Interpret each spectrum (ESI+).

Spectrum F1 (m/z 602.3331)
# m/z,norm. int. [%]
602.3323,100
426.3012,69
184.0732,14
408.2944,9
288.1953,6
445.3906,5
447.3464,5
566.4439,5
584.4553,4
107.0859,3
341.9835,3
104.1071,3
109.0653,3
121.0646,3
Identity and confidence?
Not annotated. Elutes at 6.0 min.

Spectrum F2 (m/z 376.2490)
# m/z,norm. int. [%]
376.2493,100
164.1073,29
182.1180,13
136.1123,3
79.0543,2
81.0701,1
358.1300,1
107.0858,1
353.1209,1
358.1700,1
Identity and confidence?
Small ions: 164.1073 C10H14NO+, 136.1123 C9H14N+, 79.0543 C6H7+. Elutes at 5.3 min.

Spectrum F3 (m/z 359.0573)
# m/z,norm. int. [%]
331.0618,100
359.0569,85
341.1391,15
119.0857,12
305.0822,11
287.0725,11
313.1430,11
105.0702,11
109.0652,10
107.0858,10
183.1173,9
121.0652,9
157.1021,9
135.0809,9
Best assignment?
Small ions: 157.1021 C12H13+, 135.0809 C9H11O+, 121.0652 C8H9O+, 119.0857 C9H11+, 109.0652 C7H9O+, 107.0858 C8H11+, 105.0702 C8H9+. Elutes at 5.3 min.

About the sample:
Organism listed for the study: Pseudonitzschia
Instrument: Q-Exactive
Study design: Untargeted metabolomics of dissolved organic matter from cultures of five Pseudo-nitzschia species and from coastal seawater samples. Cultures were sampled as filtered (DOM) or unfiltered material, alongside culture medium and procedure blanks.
Setting: coastal seawater site
Extract: unfiltered
Material: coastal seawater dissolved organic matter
Project: Pseudonitzschia Metabolomes
Accession: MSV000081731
